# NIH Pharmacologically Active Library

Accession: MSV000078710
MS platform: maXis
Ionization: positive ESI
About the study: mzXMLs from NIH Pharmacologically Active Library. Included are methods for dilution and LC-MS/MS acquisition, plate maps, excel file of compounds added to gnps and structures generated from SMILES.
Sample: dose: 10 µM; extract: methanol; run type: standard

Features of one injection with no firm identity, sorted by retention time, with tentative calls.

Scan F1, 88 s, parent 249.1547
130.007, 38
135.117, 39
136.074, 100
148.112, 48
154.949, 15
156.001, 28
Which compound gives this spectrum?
Ion formula probably C14H22N2P+. A better scan would help confirm this. Much of the strong signal is not assigned to this ion.

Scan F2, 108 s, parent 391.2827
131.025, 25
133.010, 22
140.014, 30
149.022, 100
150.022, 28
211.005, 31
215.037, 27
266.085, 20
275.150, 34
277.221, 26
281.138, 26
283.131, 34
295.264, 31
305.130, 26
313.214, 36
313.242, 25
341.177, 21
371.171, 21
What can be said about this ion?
Ion formula probably C24H39O4+. A better scan would help confirm this. Much of the strong signal is not assigned to this ion.

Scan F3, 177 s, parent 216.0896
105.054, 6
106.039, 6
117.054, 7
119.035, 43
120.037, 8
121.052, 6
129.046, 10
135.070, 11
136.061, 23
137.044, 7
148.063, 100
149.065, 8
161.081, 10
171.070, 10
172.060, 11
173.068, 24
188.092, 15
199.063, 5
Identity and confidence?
[M+H]+ of C10H9N5O; best candidate, uncertain: kinetin, c1coc(CNc2[nH]cnc3ncnc2-3)c1. Estimated probability 0.61.
Annotated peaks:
  106.039 = C5H4N3+
  119.035 = C5H3N4+ (C5H7NO lost)
  136.061 = C5H6N5+ (C5H4O lost)
  137.044 = C5H5N4O+ (C5H5N lost)
  161.081 = C8H9N4+ (C2HNO lost)
  172.060 = C8H6N5+ (C2H4O lost)
  188.092 = C9H10N5+ (CO lost)
  199.063 = C10H7N4O+ (NH3 lost)
Possible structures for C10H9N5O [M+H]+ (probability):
  kinetin, c1coc(CNc2[nH]cnc3ncnc2-3)c1 0.61
  none of these 0.39

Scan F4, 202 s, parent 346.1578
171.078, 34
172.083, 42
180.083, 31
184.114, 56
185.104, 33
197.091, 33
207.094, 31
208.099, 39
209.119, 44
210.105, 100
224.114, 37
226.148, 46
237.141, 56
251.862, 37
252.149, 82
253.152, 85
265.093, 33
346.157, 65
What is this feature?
[M+H]+ of C18H23N3O2S, probably CCS(=O)(=O)Nc1cccc(C(=C2CCCCC2)c2c[nH]cn2)c1. Estimated probability 0.83.
Annotated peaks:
  180.083 = C10H14NS+
  184.114 = C10H18NS+
  207.094 = C11H15N2S+
  210.105 = C10H16N3S+
  237.141 = C13H21N2S+
  252.149 = C16H18N3+ from *Nc1cccc(C(=C2CCCCC2)c2c[nH]cn2)c1
  346.157 = C18H24N3O2S+ (precursor)
Possible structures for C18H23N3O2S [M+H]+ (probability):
  CCS(=O)(=O)Nc1cccc(C(=C2CCCCC2)c2c[nH]cn2)c1 0.83
  none of these 0.17

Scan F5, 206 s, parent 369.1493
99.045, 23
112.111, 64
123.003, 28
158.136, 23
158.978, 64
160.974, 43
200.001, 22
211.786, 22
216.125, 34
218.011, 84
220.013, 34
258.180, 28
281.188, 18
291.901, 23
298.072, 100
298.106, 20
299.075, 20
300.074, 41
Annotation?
[M+H]+ of C19H26Cl2N2O; best candidate, uncertain: CN(C(=O)Cc1ccc(Cl)c(Cl)c1)C1CCCCC1N1CCCC1. Much of the strong signal is not assigned to this ion.

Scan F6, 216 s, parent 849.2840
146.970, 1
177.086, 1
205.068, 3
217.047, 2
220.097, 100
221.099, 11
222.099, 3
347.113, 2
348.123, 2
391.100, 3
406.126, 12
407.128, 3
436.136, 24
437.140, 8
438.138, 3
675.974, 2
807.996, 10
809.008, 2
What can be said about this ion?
Likely Noscapine, COc1ccc2c(c1OC)C(=O)OC2C1c2c(cc3c(c2OC)OCO3)CCN1C or a close isomer (C22H23NO7, [2M+Na]+). Another ion of the same compound would help confirm this. Estimated probability 0.80.
Annotated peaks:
  220.097 = C12H14NO3+

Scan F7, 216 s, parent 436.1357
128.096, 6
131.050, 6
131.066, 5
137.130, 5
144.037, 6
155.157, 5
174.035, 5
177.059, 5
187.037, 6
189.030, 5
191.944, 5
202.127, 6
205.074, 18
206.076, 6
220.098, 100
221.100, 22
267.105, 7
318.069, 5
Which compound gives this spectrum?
Likely Noscapine, COc1ccc2c(c1OC)C(=O)OC2C1c2c(cc3c(c2OC)OCO3)CCN1C or a close isomer (C22H23NO7, [M+Na]+). Estimated probability 0.90.
Annotated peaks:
  131.050 = C9H7O+
  220.098 = C12H14NO3+
Possible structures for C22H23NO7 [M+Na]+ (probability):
  Noscapine, COc1ccc2c(c1OC)C(=O)OC2C1c2c(cc3c(c2OC)OCO3)CCN1C 0.34
  COc1ccc2c(c1OC)C(C1c3c(cc4c(c3OC)OCO4)CCN1C)OC2=O 0.19
  COc1c(CO)ccc2c1C(=O)OC2C1c2c(cc3c(c2OC)OCO3)CCN1C 0.06
  COc1cc2c(cc1OC)C(C1c3c(cc4c(c3OC)OCO4)CCN1C)OC2=O 0.06
  COc1ccc2c(c1OC)C(=O)OC2C1c2c(cc3c(c2CO)OCO3)CCN1C 0.03
  none of these 0.32

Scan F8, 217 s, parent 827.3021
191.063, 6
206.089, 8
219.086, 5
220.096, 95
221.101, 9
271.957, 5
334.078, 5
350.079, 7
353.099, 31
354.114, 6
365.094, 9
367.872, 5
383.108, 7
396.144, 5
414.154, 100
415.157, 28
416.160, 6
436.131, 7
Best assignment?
Ion formula probably C44H47N2O14+. Estimated probability 0.80.
Annotated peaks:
  219.086 = C9H15O6+
  220.096 = C12H14NO3+
  334.078 = C12H16NO10+
  350.079 = C23H12NO3+
  396.144 = C22H22NO6+
  414.154 = C22H24NO7+
  436.131 = C31H18NO2+

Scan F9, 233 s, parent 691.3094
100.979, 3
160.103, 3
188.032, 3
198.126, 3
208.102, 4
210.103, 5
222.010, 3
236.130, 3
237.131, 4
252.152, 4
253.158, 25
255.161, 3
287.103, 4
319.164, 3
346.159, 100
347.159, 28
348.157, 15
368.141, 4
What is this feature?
[2M+H]+ of C18H23N3O2S, probably CCS(=O)(=O)Nc1cccc(C(=C2CCCCC2)c2c[nH]cn2)c1. Another ion of the same compound would help confirm this. Estimated probability 0.76.

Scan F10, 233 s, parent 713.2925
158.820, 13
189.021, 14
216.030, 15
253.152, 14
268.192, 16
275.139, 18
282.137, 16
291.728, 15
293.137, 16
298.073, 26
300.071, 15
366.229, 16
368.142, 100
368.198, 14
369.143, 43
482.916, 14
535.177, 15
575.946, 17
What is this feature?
[2M+Na]+ of C18H23N3O2S; best candidate, uncertain: CCS(=O)(=O)Nc1cccc(C(=C2CCCCC2)c2c[nH]cn2)c1. Another ion of the same compound would help confirm this. Estimated probability 0.61.

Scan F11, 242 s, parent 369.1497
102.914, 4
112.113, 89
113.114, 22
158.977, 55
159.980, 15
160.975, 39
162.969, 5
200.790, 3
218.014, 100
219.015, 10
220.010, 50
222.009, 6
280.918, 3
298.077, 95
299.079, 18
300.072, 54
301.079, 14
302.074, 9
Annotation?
[M+H]+ of C19H26Cl2N2O, probably CN(C(=O)Cc1ccc(Cl)c(Cl)c1)C1CCCCC1N1CCCC1. Estimated probability 0.90.
Annotated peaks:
  112.113 = C7H14N+
  158.977 = C7H5Cl2+ from *Cc1ccc(Cl)c(Cl)c1
  218.014 = C9H10Cl2NO+ from *N(C)C(=O)Cc1ccc(Cl)c(Cl)c1
  298.077 = C15H18Cl2NO+ from *C1CCCCC1N(C)C(=O)Cc1ccc(Cl)c(Cl)c1
Possible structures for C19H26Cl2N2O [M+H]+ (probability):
  CN(C(=O)Cc1ccc(Cl)c(Cl)c1)C1CCCCC1N1CCCC1 0.90
  none of these 0.10

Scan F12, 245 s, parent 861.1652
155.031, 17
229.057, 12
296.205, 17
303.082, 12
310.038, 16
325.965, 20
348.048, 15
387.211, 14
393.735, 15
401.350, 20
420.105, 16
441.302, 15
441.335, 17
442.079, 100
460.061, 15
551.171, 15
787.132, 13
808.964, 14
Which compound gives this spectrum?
[2M+Na]+ of C17H17N5O6S, probably O=[N+]([O-])c1ccc(CSc2ncnc3c2ncn3C2OC(CO)C(O)C2O)cc1. Another ion of the same compound would help confirm this. Estimated probability 0.81.

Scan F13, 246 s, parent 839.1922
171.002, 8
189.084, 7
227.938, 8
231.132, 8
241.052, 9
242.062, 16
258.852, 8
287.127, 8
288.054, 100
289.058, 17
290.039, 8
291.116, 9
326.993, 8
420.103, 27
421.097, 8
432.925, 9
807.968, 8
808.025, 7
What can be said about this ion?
Tentatively Bromperidol, O=C(CCCN1CCC(O)(c2ccc(Br)cc2)CC1)c1ccc(F)cc1 or a related isomer (C21H23BrFNO2, [2M+H]+). Another ion of the same compound would help confirm this. Estimated probability 0.59.

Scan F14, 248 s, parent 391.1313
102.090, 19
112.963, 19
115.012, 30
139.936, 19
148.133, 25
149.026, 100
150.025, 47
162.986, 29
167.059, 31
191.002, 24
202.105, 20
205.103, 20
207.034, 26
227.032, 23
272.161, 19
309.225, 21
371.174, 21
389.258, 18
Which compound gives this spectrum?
Composition C19H26Cl2N2NaO+; not identified further. Another ion of the same compound would help confirm this.

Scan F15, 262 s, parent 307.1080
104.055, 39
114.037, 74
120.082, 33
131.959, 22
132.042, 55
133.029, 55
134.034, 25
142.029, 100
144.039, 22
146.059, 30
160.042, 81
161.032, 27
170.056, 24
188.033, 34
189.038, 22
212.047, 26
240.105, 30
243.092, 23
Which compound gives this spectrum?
[M+H]+ of C18H14N2O3, probably Tyrphostin AG 528, N#CC(=Cc1ccc(O)c(O)c1)C(=O)N1CCc2ccccc21. Much of the strong signal is not assigned to this ion.

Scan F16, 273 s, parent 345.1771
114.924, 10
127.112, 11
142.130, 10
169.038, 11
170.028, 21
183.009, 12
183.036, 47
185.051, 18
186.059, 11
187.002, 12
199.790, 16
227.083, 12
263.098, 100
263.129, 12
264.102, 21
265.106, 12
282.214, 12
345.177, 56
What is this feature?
Ion formula probably C24H26P+. Estimated probability 0.85.
Annotated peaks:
  183.036 = C12H8P+
  185.051 = C12H10P+
  263.098 = C18H16P+ (C6H10 lost)
  345.177 = C24H26P+ (precursor)
Possible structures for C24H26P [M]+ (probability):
  cyclohexyl(triphenyl)phosphanium, c1ccc([P+](c2ccccc2)(c2ccccc2)C2CCCCC2)cc1 0.30
  [(Z)-hex-3-enyl]-triphenylphosphanium, CCC=CCC[P+](c1ccccc1)(c1ccccc1)c1ccccc1 0.12
  3-methylpent-4-enyl(triphenyl)phosphanium, C=CC(C)CC[P+](c1ccccc1)(c1ccccc1)c1ccccc1 0.07
  4-methylpent-3-enyl(triphenyl)phosphanium, CC(C)=CCC[P+](c1ccccc1)(c1ccccc1)c1ccccc1 0.04
  none of these 0.47

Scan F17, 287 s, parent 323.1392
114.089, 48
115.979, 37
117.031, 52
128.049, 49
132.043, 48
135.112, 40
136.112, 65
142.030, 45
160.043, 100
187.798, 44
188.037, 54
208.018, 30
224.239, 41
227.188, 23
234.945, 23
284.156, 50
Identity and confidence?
Ion formula probably C19H19N2O3+. Much of the strong signal is not assigned to this ion.

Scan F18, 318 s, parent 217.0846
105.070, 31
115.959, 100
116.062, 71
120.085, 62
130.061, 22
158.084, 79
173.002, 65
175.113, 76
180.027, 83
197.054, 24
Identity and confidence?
Ion formula probably C11H14NaO3+. Another ion of the same compound would help confirm this. Much of the strong signal is not assigned to this ion.

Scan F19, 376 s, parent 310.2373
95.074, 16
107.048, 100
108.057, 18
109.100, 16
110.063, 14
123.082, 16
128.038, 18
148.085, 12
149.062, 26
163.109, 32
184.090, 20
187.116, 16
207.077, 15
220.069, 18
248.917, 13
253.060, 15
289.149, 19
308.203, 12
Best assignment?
Ion formula probably C18H32NO3+. Much of the strong signal is not assigned to this ion.

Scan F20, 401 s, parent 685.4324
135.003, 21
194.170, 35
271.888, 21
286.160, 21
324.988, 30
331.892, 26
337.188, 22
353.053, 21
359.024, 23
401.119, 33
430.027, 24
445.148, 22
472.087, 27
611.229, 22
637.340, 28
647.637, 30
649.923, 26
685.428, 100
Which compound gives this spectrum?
Ion formula probably C42H63NaO4P+. Another ion of the same compound would help confirm this. Much of the strong signal is not assigned to this ion.

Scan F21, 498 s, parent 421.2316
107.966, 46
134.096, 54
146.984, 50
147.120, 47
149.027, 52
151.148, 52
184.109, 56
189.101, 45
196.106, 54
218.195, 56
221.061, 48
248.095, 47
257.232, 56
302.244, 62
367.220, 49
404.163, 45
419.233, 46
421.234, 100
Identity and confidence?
[M+Na]+ of C18H39O7P; best candidate, uncertain: Tri(butoxyethyl)phosphate, CCCCOCCOP(=O)(OCCOCCCC)OCCOCCCC. Much of the strong signal is not assigned to this ion.

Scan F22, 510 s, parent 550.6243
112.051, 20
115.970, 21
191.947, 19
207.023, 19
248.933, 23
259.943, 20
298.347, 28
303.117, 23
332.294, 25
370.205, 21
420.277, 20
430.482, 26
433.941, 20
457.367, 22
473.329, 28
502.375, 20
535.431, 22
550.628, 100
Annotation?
Ion formula probably C38H80N+. A better scan would help confirm this. Much of the strong signal is not assigned to this ion.
